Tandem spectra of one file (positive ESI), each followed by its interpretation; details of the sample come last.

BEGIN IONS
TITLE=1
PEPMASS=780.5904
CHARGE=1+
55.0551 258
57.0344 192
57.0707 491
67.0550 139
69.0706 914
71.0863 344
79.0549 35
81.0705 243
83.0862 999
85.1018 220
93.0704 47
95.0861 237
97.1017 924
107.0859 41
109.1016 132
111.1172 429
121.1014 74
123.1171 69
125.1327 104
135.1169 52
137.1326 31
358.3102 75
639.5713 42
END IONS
Ion formula probably C45H83NO7P+. RT = 20.8 min Collision energy 30.
Assigned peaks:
55.0551 C4H7+
57.0344 C3H5O+
57.0707 C4H9+
67.0550 C5H7+
69.0706 C5H9+
71.0863 C5H11+
81.0705 C6H9+
83.0862 C6H11+
85.1018 C6H13+
93.0704 C7H9+
95.0861 C7H11+
97.1017 C7H13+
107.0859 C8H11+
109.1016 C8H13+
111.1172 C8H15+
121.1014 C9H13+
123.1171 C9H15+
125.1327 C9H17+
135.1169 C10H15+
358.3102 C24H40NO+
639.5713 C43H75O3+

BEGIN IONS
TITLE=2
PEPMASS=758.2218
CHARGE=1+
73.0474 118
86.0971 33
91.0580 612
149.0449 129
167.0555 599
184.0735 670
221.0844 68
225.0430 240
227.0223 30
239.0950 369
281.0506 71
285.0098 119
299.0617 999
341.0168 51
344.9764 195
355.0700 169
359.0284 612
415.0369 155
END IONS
Reads as siloxane background ion. RT = 20.9 min Collision energy 30.

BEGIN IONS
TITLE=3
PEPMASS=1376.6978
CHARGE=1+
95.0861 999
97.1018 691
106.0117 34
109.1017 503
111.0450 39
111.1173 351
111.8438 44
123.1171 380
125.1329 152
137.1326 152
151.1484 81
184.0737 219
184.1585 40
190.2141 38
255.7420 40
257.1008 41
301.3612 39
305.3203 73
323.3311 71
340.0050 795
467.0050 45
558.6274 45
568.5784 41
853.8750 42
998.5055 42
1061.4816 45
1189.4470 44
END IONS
By mass alone: 151.1484 C11H19+, 137.1326 C10H17+, 125.1329 C9H17+, 123.1171 C9H15+, 111.1173 C8H15+, 109.1017 C8H13+, 97.1018 C7H13+, 95.0861 C7H11+. RT = 20.9 min Collision energy 30.

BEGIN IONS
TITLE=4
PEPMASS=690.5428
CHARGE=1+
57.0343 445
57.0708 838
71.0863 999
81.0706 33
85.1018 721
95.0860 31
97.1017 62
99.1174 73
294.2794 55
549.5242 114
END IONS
Ion formula probably C38H77NO7P+. Likely class: Glycerophospholipids. RT = 20.9 min Collision energy 30.
Assigned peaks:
57.0343 C3H5O+
57.0708 C4H9+
71.0863 C5H11+
85.1018 C6H13+
97.1017 C7H13+
99.1174 C7H15+
294.2794 C19H36NO+
549.5242 C36H69O3+

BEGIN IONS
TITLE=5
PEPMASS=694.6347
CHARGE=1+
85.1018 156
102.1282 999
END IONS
Ion formula probably C43H84NO5+. RT = 20.9 min Collision energy 30.
Assigned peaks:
85.1018 C6H13+

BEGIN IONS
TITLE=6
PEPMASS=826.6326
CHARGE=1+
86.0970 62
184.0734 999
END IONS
Ion formula probably C47H89NO8P+. Likely class: Glycerophospholipids. RT = 20.9 min Collision energy 30.
Assigned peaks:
86.0970 C5H12N+
184.0734 C5H15NO4P+

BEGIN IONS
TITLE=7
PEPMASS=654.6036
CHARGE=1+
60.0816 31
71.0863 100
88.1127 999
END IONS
Ion formula probably C40H80NO5+. RT = 21.0 min Collision energy 30.
Assigned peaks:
71.0863 C5H11+
88.1127 C5H14N+

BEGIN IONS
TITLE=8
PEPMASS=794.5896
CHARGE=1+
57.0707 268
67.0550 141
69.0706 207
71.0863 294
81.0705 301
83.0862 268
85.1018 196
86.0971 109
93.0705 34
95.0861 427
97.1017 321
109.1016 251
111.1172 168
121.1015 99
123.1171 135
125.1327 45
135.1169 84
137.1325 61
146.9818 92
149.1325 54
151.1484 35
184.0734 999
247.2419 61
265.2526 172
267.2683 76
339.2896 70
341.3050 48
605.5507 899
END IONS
By mass alone: 149.1325 C11H17+, 137.1325 C10H17+, 135.1169 C10H15+, 123.1171 C9H15+, 121.1015 C9H13+, 111.1172 C8H15+, 109.1016 C8H13+, 97.1017 C7H13+, 95.0861 C7H11+, 86.0971 C5H12N+, 85.1018 C6H13+, 83.0862 C6H11+, 81.0705 C6H9+, 71.0863 C5H11+, 69.0706 C5H9+, 67.0550 C5H7+. RT = 21.0 min Collision energy 30.

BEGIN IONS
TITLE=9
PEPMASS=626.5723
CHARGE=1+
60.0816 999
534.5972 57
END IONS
Ion formula probably C38H76NO5+. RT = 21.0 min Collision energy 30.
Assigned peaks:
60.0816 C3H10N+

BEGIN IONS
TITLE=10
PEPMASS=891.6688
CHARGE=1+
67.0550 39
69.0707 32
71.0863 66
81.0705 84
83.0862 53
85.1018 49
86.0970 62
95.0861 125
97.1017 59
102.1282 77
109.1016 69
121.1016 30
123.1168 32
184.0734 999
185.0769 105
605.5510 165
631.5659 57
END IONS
Likely the lipid PC 44:6 (C52H92NO8P, [M+H]+). What was isolated is the M+1 isotope of that ion. RT = 21.1 min Collision energy 30.

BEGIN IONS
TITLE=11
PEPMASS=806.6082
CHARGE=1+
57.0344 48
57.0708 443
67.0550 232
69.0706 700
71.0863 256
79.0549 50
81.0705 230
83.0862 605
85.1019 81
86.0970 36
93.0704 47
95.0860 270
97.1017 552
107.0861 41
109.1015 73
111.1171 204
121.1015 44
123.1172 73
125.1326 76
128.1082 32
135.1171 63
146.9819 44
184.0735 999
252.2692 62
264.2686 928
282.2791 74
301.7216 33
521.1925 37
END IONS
Ion formula probably C45H86NNaO7P+. This ion alone may not settle the call. RT = 21.1 min Collision energy 30.
Assigned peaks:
57.0344 C3H5O+
57.0708 C4H9+
67.0550 C5H7+
69.0706 C5H9+
71.0863 C5H11+
79.0549 C6H7+
81.0705 C6H9+
83.0862 C6H11+
85.1019 C6H13+
93.0704 C7H9+
95.0860 C7H11+
97.1017 C7H13+
107.0861 C8H11+
109.1015 C8H13+
111.1171 C8H15+
121.1015 C9H13+
123.1172 C9H15+
125.1326 C9H17+
135.1171 C10H15+
146.9819 C2H5NaO4P+
252.2692 C17H34N+
264.2686 C18H34N+
282.2791 C18H36NO+

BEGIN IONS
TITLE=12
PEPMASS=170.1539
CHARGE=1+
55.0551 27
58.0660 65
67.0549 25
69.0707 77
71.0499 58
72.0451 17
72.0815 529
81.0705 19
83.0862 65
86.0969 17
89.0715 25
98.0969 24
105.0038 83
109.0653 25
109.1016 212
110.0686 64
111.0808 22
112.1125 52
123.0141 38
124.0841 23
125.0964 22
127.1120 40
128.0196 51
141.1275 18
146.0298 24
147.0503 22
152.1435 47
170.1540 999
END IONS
Likely formula C10H19NO ([M+H]+, ion C10H20NO+). RT = 21.1 min Collision energy 30.
Assigned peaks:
55.0551 C4H7+
58.0660 C3H8N+
67.0549 C5H7+
69.0707 C5H9+
71.0499 C4H7O+ (loss of C6H13N)
72.0815 C4H10N+ (loss of C6H10O)
83.0862 C6H11+ (loss of C4H9NO)
98.0969 C6H12N+ (loss of C4H8O)
109.1016 C8H13+ (loss of C2H7NO)
111.0808 C7H11O+ (loss of C3H9N)
112.1125 C7H14N+ (loss of C3H6O)
125.0964 C8H13O+ (loss of C2H7N)
127.1120 C8H15O+ (loss of C2H5N)
152.1435 C10H18N+ (loss of H2O)
170.1540 precursor

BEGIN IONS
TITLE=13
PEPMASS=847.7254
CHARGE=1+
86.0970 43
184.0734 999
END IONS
Ion formula probably C48H100N2O7P+. RT = 21.1 min Collision energy 30.
Assigned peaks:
86.0970 C5H12N+
184.0734 C5H15NO4P+

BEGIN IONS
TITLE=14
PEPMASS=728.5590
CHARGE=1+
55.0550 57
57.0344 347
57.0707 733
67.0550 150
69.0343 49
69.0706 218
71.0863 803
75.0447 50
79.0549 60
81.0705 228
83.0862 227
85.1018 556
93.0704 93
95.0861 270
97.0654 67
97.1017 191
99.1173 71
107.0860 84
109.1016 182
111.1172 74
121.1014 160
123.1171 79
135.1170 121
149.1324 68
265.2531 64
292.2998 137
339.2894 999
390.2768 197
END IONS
Likely the lipid PE O-36:3 (C41H78NO7P, [M+H]+). RT = 21.2 min Collision energy 30.
Assigned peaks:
55.0550 C4H7+
57.0344 C3H5O+
57.0707 C4H9+
67.0550 C5H7+
69.0343 C4H5O+
69.0706 C5H9+
71.0863 C5H11+
75.0447 C3H7O2+
79.0549 C6H7+
81.0705 C6H9+
83.0862 C6H11+
85.1018 C6H13+
93.0704 C7H9+
95.0861 C7H11+
97.0654 C6H9O+
97.1017 C7H13+
99.1173 C7H15+
107.0860 C8H11+
109.1016 C8H13+
111.1172 C8H15+
121.1014 C9H13+
123.1171 C9H15+
135.1170 C10H15+
149.1324 C11H17+
265.2531 C18H33O+
292.2998 C20H38N+
339.2894 C21H39O3+
390.2768 C20H41NO4P+

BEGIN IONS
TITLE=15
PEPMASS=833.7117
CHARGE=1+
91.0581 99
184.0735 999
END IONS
Ion formula probably C47H98N2O7P+. A better scan would help confirm this. RT = 21.2 min Collision energy 30.
Assigned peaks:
184.0735 C5H15NO4P+

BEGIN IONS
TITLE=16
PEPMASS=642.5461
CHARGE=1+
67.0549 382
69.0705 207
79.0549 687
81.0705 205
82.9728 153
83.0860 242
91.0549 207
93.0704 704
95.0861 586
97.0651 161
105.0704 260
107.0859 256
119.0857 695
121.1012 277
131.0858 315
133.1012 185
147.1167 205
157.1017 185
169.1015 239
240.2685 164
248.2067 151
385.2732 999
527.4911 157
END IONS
Ion formula probably C41H72NO4+. RT = 21.3 min Collision energy 30.
Assigned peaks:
67.0549 C5H7+
69.0705 C5H9+
79.0549 C6H7+
81.0705 C6H9+
83.0860 C6H11+
91.0549 C7H7+
93.0704 C7H9+
95.0861 C7H11+
97.0651 C6H9O+
105.0704 C8H9+
107.0859 C8H11+
119.0857 C9H11+
121.1012 C9H13+
131.0858 C10H11+
133.1012 C10H13+
147.1167 C11H15+
157.1017 C12H13+
169.1015 C13H13+
240.2685 C16H34N+
385.2732 C25H37O3+

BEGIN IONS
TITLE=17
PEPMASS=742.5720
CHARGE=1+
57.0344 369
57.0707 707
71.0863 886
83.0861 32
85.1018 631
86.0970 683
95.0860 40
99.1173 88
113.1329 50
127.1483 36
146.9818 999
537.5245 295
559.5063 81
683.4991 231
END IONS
Likely formula C40H82NO7P ([M+Na]+, ion C40H82NNaO7P+). Likely class: Glycerophospholipids. RT = 21.3 min Collision energy 30.
Assigned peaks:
57.0344 C3H5O+
57.0707 C4H9+
71.0863 C5H11+
85.1018 C6H13+
86.0970 C5H12N+
95.0860 C7H11+
99.1173 C7H15+
113.1329 C8H17+
146.9818 C2H5NaO4P+
537.5245 C35H69O3+
683.4991 C37H73NaO7P+ (loss of C3H9N)

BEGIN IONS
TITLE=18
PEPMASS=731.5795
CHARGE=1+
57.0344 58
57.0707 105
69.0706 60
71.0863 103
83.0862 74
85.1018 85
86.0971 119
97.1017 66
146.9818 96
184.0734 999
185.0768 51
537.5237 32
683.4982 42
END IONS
By mass alone: 97.1017 C7H13+, 86.0971 C5H12N+, 85.1018 C6H13+, 83.0862 C6H11+, 71.0863 C5H11+, 69.0706 C5H9+. RT = 21.3 min Collision energy 30.

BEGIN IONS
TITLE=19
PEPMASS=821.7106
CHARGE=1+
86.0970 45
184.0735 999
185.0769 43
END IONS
Ion formula probably C46H98N2O7P+. RT = 21.3 min Collision energy 30.
Assigned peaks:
86.0970 C5H12N+
184.0735 C5H15NO4P+

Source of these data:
Organism: Homo sapiens
Acquired on: Thermo Q Exactive Orbitrap
Preparation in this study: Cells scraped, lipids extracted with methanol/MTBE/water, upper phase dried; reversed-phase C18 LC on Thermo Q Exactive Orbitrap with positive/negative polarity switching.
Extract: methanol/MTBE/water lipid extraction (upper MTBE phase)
Material: pancreatic cancer cells
Strain: MiaPaCa-2
Sample: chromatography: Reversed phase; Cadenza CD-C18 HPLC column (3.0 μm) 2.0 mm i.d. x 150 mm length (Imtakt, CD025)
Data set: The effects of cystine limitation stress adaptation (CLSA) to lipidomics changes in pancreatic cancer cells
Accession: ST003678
